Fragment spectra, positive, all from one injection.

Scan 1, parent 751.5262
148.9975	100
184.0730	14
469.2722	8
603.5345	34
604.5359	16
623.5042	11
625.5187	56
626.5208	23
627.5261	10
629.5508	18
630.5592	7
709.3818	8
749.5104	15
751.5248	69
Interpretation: Likely formula C41H77O8P ([M+Na]+, ion C41H77NaO8P+). Class: Glycerophospholipids. Estimated probability 0.96. It comes off at 10.1 min.
Possible structures for C41H77O8P [M+Na]+ (probability): CCCCCCCCC=CCCCCCCCC(=O)OCC(COP(=O)(O)OCC)OC(=O)CCCCCCCC=CCCCCCCCC 30%; CCCCCCCCC=CCCCCCCCC(=O)OCC(COP(=O)(OC)OC)OC(=O)CCCCCCCC=CCCCCCCCC 7%; not listed 63%
Peak assignments: 751.5248 = C41H77NaO8P+ (precursor); 629.5508 = C39H74NaO4+; 469.2722 = C25H42O6P+; 184.0730 = C9H12O4+•; 148.9975 = C2H7NaO4P+

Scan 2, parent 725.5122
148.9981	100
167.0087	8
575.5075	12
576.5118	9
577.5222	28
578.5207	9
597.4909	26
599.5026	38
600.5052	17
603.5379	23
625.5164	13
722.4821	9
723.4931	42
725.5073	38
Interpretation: Likely formula C39H75O8P ([M+Na]+, ion C39H75NaO8P+). Class: Glycerophospholipids. Estimated probability 0.96. It comes off at 12.3 min.
Possible structures for C39H75O8P [M+Na]+ (probability): 1-palmitoyl-2-oleoyl-glycero-3-phosphoethanol, CCCCCCCCC=CCCCCCCCC(=O)OC(COC(=O)CCCCCCCCCCCCCCC)COP(=O)(O)OCC 30%; CCCCCCCCC=CCCCCCCCC(=O)OCC(COP(=O)(O)OCC)OC(=O)CCCCCCCCCCCCCCC 11%; not listed 59%
Peak assignments: 725.5073 = C39H75NaO8P+ (precursor); 599.5026 = C37H68NaO4+; 577.5222 = C37H69O4+; 167.0087 = C2H9NaO5P+; 148.9981 = C2H7NaO4P+

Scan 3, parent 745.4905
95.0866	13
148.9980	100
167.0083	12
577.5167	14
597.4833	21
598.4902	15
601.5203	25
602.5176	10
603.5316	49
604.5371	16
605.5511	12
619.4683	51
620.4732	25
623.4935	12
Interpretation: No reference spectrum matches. No formula scored well. By mass alone: 95.0866 C7H11+. It comes off at 10.3 min.

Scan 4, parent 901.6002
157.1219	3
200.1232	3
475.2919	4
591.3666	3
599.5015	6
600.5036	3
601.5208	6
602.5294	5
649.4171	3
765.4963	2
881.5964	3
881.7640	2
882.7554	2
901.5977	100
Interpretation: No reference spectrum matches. No formula scored well. Neutral losses: HF to 881.5964. It comes off at 11.1 min.

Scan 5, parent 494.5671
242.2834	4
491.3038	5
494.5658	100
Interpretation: Tentative composition C34H72N+. It comes off at 10.2 min.

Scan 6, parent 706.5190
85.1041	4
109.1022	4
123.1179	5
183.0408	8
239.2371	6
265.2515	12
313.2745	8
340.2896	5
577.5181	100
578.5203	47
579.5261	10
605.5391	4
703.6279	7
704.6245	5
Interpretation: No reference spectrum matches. Candidate ion formulas, none certain: C41H73NO6P+ (score 0.13, explains 77%). It comes off at 9.8 min.

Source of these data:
Acquired on: maXis
Sample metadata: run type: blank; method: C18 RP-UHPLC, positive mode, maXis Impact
Dataset: GFOP - Food - Plate12 fruit vegetable
